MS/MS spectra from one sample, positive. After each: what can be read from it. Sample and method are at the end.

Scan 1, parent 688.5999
364.449  3;
369.376  100 = C24H49O2+;
431.153  4;
432.208  3;
435.528  3;
492.674  4;
519.718  3;
603.857  4;
617.741  3;
628.733  3;
629.894  5;
630.744  4;
631.808  3;
632.822  3;
643.786  3;
644.823  4;
653.541  2;
658.787  3;
660.907  4;
669.804  23;
670.813  39;
671.669  22
-> Best ion formula, uncertain: C47H78NO2+. This scan alone may not settle the call. tR 70.7 min.

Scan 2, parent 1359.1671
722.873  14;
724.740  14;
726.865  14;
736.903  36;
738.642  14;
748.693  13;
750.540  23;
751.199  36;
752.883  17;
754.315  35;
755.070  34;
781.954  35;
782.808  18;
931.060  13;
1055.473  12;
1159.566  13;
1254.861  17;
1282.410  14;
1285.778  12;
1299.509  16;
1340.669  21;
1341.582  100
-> Best ion formula, uncertain: C94H152NO4+. This ion alone may not settle the call. Much of the strong signal is not assigned to this ion. tR 70.8 min.

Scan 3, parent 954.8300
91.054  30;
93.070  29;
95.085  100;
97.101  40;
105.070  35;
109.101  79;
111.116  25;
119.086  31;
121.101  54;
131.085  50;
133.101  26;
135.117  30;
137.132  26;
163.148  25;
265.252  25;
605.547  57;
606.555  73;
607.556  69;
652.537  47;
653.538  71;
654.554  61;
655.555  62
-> Small ions: 163.148 C12H19+, 133.101 C10H13+, 131.085 C10H11+, 119.086 C9H11+, 111.116 C8H15+, 109.101 C8H13+, 97.101 C7H13+, 95.085 C7H11+, 93.070 C7H9+, 91.054 C7H7+. tR 70.8 min.

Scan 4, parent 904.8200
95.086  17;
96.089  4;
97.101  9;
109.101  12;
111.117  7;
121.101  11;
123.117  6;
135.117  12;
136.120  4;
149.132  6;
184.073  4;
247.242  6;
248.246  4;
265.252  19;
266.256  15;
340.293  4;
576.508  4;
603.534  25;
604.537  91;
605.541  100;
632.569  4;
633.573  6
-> Best ion formula, uncertain: C57H108NO6+. The selected precursor is its M+2 isotope peak. tR 70.9 min.

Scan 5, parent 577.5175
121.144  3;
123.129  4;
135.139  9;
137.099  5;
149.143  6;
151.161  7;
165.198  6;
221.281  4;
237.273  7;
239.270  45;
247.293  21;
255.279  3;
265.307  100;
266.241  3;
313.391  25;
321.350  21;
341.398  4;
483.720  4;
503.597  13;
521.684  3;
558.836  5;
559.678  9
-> Best ion formula, uncertain: C37H69O4+. This scan alone may not settle the call. tR 70.9 min.

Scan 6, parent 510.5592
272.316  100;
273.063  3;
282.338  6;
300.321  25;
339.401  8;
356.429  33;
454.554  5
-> The ion is C34H72NO+. This scan alone may not settle the call. Much of the strong signal is not assigned to this ion. tR 70.9 min.

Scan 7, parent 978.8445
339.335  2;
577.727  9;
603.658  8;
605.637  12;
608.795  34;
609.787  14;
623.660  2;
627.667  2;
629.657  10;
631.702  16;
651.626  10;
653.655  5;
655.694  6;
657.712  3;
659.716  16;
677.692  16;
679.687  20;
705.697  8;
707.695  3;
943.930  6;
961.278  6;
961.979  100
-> Best ion formula, uncertain: C63H112NO6+. This scan alone may not settle the call. tR 71.0 min.

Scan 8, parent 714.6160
95.086  44 = C7H11+;
97.101  31 = C7H13+;
106.899  34;
109.101  84 = C8H13+;
111.116  33 = C8H15+;
121.102  29 = C9H13+;
123.117  66 = C9H15+;
125.097  27 = C8H13O+;
135.116  36 = C10H15+;
137.133  39 = C10H17+;
166.983  33;
191.180  37 = C14H23+;
294.242  26 = C18H32NO2+;
369.350  88 = C27H45+;
376.823  22;
492.790  24;
512.326  23;
566.407  28;
582.645  63;
583.644  100;
601.799  24;
631.260  26
-> The ion is C49H80NO2+. Class: Steroids and steroid derivatives. This scan alone may not settle the call. tR 71.0 min.

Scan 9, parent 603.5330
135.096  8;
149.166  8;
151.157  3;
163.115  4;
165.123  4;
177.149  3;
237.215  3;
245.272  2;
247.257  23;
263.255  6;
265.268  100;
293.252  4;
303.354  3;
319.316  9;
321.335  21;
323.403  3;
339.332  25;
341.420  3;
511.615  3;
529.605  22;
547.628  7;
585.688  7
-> The ion is C39H71O4+. This scan alone may not settle the call. tR 71.0 min.

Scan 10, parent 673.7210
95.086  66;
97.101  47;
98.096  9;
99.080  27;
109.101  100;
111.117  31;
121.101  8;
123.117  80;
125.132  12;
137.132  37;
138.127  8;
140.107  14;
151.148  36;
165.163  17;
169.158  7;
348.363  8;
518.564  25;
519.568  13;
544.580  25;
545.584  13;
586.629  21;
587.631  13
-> Small ions: 125.132 C9H17+, 123.117 C9H15+, 121.101 C9H13+, 111.117 C8H15+, 109.101 C8H13+, 98.096 C6H12N+, 97.101 C7H13+, 95.086 C7H11+. tR 71.1 min.

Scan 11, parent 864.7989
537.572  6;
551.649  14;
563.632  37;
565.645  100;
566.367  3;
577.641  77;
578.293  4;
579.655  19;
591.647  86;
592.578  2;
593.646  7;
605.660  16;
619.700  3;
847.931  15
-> The ion is C54H106NO6+. This scan alone may not settle the call. tR 71.2 min.

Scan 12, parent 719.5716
351.263  100 = C23H36NaO+;
352.166  3;
700.861  3;
701.847  4
-> Best ion formula, uncertain: C49H76NaO2+. This ion alone may not settle the call. tR 71.2 min.

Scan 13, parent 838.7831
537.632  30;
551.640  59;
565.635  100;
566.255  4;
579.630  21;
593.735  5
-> The ion is C52H104NO6+. This scan alone may not settle the call. tR 71.2 min.

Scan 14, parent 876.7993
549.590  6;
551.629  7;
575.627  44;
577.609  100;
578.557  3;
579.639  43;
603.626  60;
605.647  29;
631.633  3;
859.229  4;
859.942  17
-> The ion is C55H106NO6+. This scan alone may not settle the call. tR 71.2 min.

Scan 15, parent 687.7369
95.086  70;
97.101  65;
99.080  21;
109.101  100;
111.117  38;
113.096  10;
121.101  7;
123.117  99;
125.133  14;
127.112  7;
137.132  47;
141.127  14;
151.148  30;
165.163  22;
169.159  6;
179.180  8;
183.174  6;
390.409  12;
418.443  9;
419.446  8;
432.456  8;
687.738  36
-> Ranked ion formulas (unconfirmed): C48H95O+ (88% of fragment height). Small ions: 151.148 C11H19+, 137.132 C10H17+, 125.133 C9H17+, 123.117 C9H15+, 121.101 C9H13+, 111.117 C8H15+, 109.101 C8H13+, 97.101 C7H13+, 95.086 C7H11+. tR 71.3 min.

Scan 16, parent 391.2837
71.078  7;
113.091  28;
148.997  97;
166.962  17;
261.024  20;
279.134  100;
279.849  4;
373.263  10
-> Reads as siloxane background ion. This scan alone may not settle the call. tR 71.4 min.

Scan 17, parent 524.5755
272.305  4;
282.315  100 = C19H40N+;
283.061  5;
286.342  9
-> Best ion formula, uncertain: C35H74NO+. tR 71.4 min.

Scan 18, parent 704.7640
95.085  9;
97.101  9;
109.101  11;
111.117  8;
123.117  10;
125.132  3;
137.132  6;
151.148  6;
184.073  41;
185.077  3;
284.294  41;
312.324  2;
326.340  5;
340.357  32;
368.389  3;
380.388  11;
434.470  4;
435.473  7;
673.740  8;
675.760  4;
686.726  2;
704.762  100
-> Small ions: 125.132 C9H17+, 123.117 C9H15+, 111.117 C8H15+, 109.101 C8H13+, 97.101 C7H13+, 95.085 C7H11+. tR 71.4 min.

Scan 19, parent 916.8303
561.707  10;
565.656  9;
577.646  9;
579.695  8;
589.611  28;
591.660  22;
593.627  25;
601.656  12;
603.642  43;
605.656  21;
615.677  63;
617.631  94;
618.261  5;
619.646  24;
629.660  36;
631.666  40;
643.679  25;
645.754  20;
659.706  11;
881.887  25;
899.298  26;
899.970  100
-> Best ion formula, uncertain: C58H110NO6+. tR 71.4 min.

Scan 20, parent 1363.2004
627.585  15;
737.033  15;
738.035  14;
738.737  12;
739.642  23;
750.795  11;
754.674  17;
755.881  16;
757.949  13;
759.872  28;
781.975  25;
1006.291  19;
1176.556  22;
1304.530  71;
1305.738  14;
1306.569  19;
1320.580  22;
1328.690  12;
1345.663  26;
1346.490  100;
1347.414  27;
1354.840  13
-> The ion is C94H156NO4+. This ion alone may not settle the call. Much of the strong signal is not assigned to this ion. tR 71.5 min.

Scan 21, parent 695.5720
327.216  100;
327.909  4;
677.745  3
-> The ion is C47H76NaO2+. This scan alone may not settle the call. Much of the strong signal is not assigned to this ion. tR 71.5 min.

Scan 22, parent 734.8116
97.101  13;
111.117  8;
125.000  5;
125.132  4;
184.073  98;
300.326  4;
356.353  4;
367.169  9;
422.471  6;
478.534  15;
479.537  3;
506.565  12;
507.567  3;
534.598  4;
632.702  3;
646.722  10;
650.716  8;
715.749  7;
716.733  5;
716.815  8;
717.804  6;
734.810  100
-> Small ions: 111.117 C8H15+, 97.101 C7H13+. tR 71.5 min.

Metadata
Species: Homo sapiens
Instrument: LTQ Orbitrap Velos
Method: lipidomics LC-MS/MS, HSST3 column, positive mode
Treatment: icMERS-CoV infection
Time: 12 h
Material: primary lung fibroblasts
Data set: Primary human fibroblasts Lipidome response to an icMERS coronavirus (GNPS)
